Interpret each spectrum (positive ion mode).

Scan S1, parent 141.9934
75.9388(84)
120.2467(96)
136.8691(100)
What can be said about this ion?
Reads as inorganic or metal-containing ion. A better scan would help confirm this. The spectrum may be mixed. Elutes at 13.9 min. Energy setting: 50.

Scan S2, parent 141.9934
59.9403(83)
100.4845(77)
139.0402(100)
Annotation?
Reads as inorganic or metal-containing ion. A better scan would help confirm this. The spectrum may be mixed. Elutes at 14.3 min. Energy setting: 50.

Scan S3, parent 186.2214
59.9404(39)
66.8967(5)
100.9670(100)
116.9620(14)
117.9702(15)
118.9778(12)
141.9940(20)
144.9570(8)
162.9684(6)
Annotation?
Tentative composition C12H28N+. This spectrum alone may not be enough to confirm it. Some main peaks are unassigned, so the spectrum may be mixed. The spectrum may be mixed. Elutes at 14.3 min. Energy setting: 50.

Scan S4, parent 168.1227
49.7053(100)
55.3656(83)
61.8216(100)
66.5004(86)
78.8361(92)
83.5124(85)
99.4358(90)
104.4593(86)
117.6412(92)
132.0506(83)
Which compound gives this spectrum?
Composition C6H18NO4+; not identified further. This ion alone may not settle the call. Some main peaks are unassigned, so the spectrum may be mixed. The spectrum may be mixed. Elutes at 14.3 min. Energy setting: 50.

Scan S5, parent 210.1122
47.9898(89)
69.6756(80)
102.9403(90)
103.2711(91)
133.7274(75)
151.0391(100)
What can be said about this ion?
Tentative composition C11H16NO3+. A better scan would help confirm this. Some main peaks are unassigned, so the spectrum may be mixed. The spectrum may be mixed. Elutes at 14.4 min. Energy setting: 50.

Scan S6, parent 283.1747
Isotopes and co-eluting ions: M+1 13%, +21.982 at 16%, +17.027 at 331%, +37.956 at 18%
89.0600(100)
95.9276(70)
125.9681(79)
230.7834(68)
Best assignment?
Tentative composition C12H27O7+. Some main peaks are unassigned, so the spectrum may be mixed. Elutes at 14.5 min. Energy setting: 50.

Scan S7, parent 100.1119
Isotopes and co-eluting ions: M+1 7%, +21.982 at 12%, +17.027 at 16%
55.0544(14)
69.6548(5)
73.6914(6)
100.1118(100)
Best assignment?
Composition C6H14N+; not identified further. A better scan would help confirm this. Elutes at 14.8 min. Energy setting: 50.
Annotated peaks: m/z 100.1118 C6H14N+ precursor; m/z 55.0544 C4H7+ (loss of C2H7N)

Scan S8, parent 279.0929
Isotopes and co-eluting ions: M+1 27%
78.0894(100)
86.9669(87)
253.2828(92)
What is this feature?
Tentative composition C18H16OP+. A better scan would help confirm this. Some main peaks are unassigned, so the spectrum may be mixed. Elutes at 14.8 min. Energy setting: 50.

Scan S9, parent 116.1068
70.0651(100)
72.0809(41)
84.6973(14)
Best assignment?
Composition C6H14NO+; not identified further. A better scan would help confirm this. The spectrum may be mixed. Elutes at 15.0 min. Energy setting: 50.
Annotated peaks: m/z 72.0809 C4H10N+ (loss of C2H4O); m/z 70.0651 C4H8N+ (loss of C2H6O)

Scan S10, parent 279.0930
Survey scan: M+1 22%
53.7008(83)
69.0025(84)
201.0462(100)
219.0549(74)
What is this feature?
Likely Triphenylphosphine oxide, O=P(c1ccccc1)(c1ccccc1)c1ccccc1 (C18H15OP, [M+H]+). Some main peaks are unassigned, so the spectrum may be mixed. Elutes at 15.0 min. Energy setting: 50.

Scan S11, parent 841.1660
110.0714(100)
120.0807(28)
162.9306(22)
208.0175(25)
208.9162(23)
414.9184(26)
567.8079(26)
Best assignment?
Unassigned. The spectrum may be mixed. Elutes at 15.1 min. Energy setting: 50.

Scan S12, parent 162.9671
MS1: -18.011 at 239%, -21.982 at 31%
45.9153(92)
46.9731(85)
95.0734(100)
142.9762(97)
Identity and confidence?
Reads as inorganic or metal-containing ion. Elutes at 15.2 min. Energy setting: 50.

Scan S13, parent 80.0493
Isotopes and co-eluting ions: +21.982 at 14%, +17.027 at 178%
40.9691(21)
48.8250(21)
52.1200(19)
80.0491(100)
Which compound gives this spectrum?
Composition C5H6N+; not identified further. Possibly formed in the source. Elutes at 15.2 min. Energy setting: 50.

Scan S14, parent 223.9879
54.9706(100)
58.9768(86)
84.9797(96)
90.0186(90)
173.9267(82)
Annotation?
Reads as inorganic or metal-containing ion. Elutes at 15.3 min. Energy setting: 50.

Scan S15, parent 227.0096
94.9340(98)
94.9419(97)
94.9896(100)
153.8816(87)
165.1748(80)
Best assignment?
Reads as inorganic or metal-containing ion. The spectrum may be mixed. Elutes at 15.3 min. Energy setting: 50.

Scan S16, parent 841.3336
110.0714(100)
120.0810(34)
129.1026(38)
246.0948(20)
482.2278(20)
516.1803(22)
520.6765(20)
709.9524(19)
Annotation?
Unknown. The spectrum may be mixed. Elutes at 15.4 min. Energy setting: 50.

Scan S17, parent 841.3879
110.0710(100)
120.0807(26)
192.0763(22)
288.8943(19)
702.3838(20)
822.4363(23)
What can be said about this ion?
Unknown. The spectrum may be mixed. Elutes at 15.4 min. Energy setting: 50.

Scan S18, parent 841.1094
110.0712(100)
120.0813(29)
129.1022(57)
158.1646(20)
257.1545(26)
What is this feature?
Unknown. The spectrum may be mixed. Elutes at 15.4 min. Energy setting: 50.

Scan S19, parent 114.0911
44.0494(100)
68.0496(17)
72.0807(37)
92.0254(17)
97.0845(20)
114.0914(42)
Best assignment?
Ion C6H12NO+, likely [M+H]+ of C6H11NO; structure open. The spectrum may be mixed. Elutes at 15.6 min. Energy setting: 50.
Annotated peaks: m/z 114.0914 C6H12NO+ precursor; m/z 72.0807 C4H10N+ (loss of C2H2O); m/z 68.0496 C4H6N+ (loss of C2H6O); m/z 44.0494 C2H6N+ (loss of C4H6O)
Possible structures (probability): 1-(2,3-dimethylaziridin-1-yl)ethanone, CC(=O)N1C(C)C1C as [M+H]+ 0.18; 1-(2,2-dimethylaziridin-1-yl)ethanone, CC(=O)N1CC1(C)C as [M+H]+ 0.10; Norleucine, CCCCC(N)C(=O)O as [M+H-H2O]+ 0.04; none of these 0.68

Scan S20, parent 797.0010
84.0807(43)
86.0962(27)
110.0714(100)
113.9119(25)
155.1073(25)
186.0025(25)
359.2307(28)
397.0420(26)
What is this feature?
No annotation. The spectrum may be mixed. Elutes at 15.6 min. Energy setting: 50.

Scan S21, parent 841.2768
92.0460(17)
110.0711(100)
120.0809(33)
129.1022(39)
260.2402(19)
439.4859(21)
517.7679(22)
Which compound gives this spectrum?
No annotation. The spectrum may be mixed. Elutes at 15.7 min. Energy setting: 50.

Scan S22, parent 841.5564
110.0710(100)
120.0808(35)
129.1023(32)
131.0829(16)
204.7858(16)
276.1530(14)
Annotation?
Unknown. The spectrum may be mixed. Elutes at 15.7 min. Energy setting: 50.

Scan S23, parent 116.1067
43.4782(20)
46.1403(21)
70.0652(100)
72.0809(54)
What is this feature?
Composition C6H14NO+; not identified further. The spectrum may be mixed. Elutes at 15.8 min. Energy setting: 50.
Annotated peaks: m/z 72.0809 C4H10N+ (loss of C2H4O); m/z 70.0652 C4H8N+ (loss of C2H6O)

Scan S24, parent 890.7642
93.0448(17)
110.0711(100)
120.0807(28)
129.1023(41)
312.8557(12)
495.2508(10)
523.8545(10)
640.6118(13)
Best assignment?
No annotation. The spectrum may be mixed. Elutes at 15.9 min. Energy setting: 50.

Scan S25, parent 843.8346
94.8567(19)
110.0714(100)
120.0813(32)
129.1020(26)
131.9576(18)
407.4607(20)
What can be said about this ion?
Unassigned. Elutes at 15.9 min. Energy setting: 50.

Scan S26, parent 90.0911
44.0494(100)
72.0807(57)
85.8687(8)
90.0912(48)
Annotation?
Ion C4H12NO+, likely [M+H]+ of C4H11NO; structure open. The spectrum may be mixed. Elutes at 15.9 min. Energy setting: 50.
Annotated peaks: m/z 90.0912 C4H12NO+ precursor; m/z 72.0807 C4H10N+ (loss of H2O); m/z 44.0494 C2H6N+ (loss of C2H6O)
Possible structures for C4H11NO [M+H]+ (probability): Dimethylethanolamine, CN(C)CCO 0.30; 2-(ethylamino)ethanol, CCNCCO 0.05; none of these 0.65

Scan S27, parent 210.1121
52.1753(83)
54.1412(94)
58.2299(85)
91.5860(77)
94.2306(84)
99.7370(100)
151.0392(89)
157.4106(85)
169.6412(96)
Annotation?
Tentative composition C11H16NO3+. A better scan would help confirm this. Some main peaks are unassigned, so the spectrum may be mixed. The spectrum may be mixed. Elutes at 15.9 min. Energy setting: 50.

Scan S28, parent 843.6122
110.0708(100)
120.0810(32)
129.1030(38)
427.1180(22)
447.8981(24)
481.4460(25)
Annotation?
Unassigned. The spectrum may be mixed. Elutes at 16.0 min. Energy setting: 50.

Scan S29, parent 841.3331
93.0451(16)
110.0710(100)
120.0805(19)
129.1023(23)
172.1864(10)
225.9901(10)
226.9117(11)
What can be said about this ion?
Not annotated. The spectrum may be mixed. Elutes at 16.0 min. Energy setting: 50.

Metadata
Acquired on: Thermo Orbitrap Exploris 240
Run type: blank
Study: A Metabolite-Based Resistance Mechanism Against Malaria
